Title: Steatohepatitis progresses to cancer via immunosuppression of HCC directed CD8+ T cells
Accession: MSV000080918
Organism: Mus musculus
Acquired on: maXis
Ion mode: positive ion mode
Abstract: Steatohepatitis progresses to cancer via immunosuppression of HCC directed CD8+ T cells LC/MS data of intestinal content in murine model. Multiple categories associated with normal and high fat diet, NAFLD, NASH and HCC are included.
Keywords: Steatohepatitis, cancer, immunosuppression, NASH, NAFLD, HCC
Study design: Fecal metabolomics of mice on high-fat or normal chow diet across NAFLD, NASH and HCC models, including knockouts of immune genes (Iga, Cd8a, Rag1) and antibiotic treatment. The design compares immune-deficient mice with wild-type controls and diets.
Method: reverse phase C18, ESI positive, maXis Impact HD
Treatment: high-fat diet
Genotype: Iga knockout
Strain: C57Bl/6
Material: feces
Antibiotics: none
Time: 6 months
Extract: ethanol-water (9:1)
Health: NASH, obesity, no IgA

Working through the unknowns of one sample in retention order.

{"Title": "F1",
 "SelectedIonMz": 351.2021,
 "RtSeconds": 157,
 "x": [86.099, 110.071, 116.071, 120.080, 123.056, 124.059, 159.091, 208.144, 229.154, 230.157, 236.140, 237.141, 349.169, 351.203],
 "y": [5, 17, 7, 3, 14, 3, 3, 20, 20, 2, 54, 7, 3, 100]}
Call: Peaks explained: 236.140 C12H18N3O2+, 229.154 C11H21N2O3+, 208.144 C11H18N3O+, 123.056 C6H7N2O+, 116.071 C5H10NO2+, 110.071 C5H8N3+. Best ion formula, uncertain: C17H27N4O4+.

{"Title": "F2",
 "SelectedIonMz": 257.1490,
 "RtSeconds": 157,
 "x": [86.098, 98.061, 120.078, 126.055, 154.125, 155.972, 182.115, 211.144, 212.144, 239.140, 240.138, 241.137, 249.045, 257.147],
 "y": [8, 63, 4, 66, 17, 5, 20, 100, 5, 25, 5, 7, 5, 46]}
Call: Precursor loses CH2O2 to 211.144. Likely formula C12H20N2O4 ([M+H]+, ion C12H21N2O4+). Likely class: Carboxylic acids and derivatives. This scan alone may not settle the call.
Candidates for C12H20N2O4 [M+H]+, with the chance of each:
- CCC(C)C(NC(=O)CN1CCCC1=O)C(=O)O, p=0.31
- CCC(C)C(NC(=O)C1CCCN1C=O)C(=O)O (in silico), p=0.07
- CCC(C)C(NC(=O)C1CCC(=O)N1C)C(=O)O, p=0.04
- not listed, p=0.58

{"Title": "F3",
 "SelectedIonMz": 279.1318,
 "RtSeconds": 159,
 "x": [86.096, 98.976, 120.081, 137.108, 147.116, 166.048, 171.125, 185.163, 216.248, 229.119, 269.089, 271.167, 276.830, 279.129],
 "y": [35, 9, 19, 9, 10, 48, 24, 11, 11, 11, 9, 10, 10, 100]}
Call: By mass alone: 120.081 C8H10N+, 86.096 C5H12N+.

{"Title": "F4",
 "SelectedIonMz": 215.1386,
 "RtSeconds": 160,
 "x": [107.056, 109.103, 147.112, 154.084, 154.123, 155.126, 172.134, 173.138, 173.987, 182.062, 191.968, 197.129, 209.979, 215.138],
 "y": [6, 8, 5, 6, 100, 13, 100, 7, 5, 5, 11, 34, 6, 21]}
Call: Precursor loses H2O to 197.129, HNCO to 172.134. Best ion formula, uncertain: C10H19N2O3+. This scan alone may not settle the call.

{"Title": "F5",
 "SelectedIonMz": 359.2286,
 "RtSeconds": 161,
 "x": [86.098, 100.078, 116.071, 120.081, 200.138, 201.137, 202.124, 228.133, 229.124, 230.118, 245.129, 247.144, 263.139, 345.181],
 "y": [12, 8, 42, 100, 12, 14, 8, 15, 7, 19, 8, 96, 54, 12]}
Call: Fragment formulas: 263.139 C14H19N2O3+, 247.144 C14H19N2O2+, 120.081 C8H10N+. Best ion formula, uncertain: C16H31N4O5+.

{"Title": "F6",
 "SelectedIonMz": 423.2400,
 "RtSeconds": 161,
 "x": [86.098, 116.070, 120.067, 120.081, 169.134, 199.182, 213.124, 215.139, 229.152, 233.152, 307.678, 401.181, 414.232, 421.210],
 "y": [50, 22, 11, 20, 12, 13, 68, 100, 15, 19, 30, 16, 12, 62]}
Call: By mass alone: 169.134 C9H17N2O+, 120.081 C8H10N+, 116.070 C5H10NO2+.

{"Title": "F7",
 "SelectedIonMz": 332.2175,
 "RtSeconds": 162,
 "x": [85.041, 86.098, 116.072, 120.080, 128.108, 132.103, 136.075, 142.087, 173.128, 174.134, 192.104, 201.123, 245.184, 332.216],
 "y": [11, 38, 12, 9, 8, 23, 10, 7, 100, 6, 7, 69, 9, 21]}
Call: The ion is C15H30N3O5+. This scan alone may not settle the call.
Candidates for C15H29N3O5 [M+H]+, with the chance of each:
- Ser-Leu-Leu, CC(C)CC(NC(=O)C(CC(C)C)NC(=O)C(N)CO)C(=O)O, p=0.16
- Ser-Ile-Ile, CCC(C)C(NC(=O)C(NC(=O)C(N)CO)C(C)CC)C(=O)O, p=0.13
- Ser-Ile-Leu, CCC(C)C(NC(=O)C(N)CO)C(=O)NC(CC(C)C)C(=O)O, p=0.09
- Ser-Leu-Ile, CCC(C)C(NC(=O)C(CC(C)C)NC(=O)C(N)CO)C(=O)O, p=0.07
- not listed, p=0.55

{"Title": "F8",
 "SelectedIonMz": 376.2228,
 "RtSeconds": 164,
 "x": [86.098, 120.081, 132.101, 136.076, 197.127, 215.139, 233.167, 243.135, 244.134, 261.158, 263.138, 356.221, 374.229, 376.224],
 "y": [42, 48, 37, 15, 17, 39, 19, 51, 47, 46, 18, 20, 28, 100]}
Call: The ion is C20H30N3O4+. This scan alone may not settle the call.

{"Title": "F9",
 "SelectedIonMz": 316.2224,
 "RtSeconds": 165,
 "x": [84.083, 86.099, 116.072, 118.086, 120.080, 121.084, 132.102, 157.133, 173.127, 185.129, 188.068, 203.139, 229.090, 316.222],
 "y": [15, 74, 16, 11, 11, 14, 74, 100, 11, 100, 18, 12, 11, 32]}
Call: Likely formula C15H29N3O4 ([M+H]+, ion C15H30N3O4+). This scan alone may not settle the call.

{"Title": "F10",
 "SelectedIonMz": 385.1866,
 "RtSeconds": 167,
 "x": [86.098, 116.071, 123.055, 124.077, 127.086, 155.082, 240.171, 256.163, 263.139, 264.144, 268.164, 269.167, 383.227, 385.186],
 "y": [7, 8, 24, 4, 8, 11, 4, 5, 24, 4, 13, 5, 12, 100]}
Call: By mass alone: 116.071 C5H10NO2+.

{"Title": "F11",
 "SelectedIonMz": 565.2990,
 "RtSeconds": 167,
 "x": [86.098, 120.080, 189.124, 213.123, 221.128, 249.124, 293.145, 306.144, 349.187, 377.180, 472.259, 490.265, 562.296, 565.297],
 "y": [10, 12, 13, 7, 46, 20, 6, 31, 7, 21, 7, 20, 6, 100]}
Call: Assigned ions: 377.180 C18H25N4O5+, 249.124 C13H17N2O3+, 221.128 C12H17N2O2+. Likely formula C26H40N6O8 ([M+H]+, ion C26H41N6O8+). Likely class: Polypeptides.

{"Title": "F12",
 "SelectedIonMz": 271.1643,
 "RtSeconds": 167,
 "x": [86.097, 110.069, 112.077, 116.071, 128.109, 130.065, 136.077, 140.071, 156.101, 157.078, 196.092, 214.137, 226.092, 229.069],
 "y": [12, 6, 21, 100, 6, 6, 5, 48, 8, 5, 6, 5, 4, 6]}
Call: Fragments: 156.101 C8H14NO2+, 140.071 C7H10NO2+, 130.065 C9H8N+, 116.071 C5H10NO2+, 86.097 C5H12N+. Likely formula C13H22N2O4 ([M+H]+, ion C13H23N2O4+). Likely class: Carboxylic acids and derivatives.

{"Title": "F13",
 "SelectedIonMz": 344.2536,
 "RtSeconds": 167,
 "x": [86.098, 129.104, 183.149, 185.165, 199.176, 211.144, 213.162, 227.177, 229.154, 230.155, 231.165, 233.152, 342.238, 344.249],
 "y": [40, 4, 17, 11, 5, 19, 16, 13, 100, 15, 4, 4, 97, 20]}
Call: Assigned ions: 229.154 C11H21N2O3+, 211.144 C11H19N2O2+, 185.165 C10H21N2O+, 183.149 C10H19N2O+. Likely formula C17H33N3O4 ([M+H]+, ion C17H34N3O4+).

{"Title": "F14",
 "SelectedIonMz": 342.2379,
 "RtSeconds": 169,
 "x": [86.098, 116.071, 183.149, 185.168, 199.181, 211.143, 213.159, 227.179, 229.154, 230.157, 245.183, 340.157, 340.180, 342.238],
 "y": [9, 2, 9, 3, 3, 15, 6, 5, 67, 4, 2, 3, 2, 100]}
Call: [M+H]+ of C17H31N3O4; probably diprotin A, CCC(C)C(N)C(=O)N1CCCC1C(=O)NC(C(=O)O)C(C)CC or a near isomer. This scan alone may not settle the call.

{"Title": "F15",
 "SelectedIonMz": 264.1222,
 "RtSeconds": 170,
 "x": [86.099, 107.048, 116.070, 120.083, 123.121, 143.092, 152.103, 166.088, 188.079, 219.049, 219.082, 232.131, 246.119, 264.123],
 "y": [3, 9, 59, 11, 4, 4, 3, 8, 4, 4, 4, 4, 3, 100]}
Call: Likely formula C14H17NO4 ([M+H]+, ion C14H18NO4+). This scan alone may not settle the call.
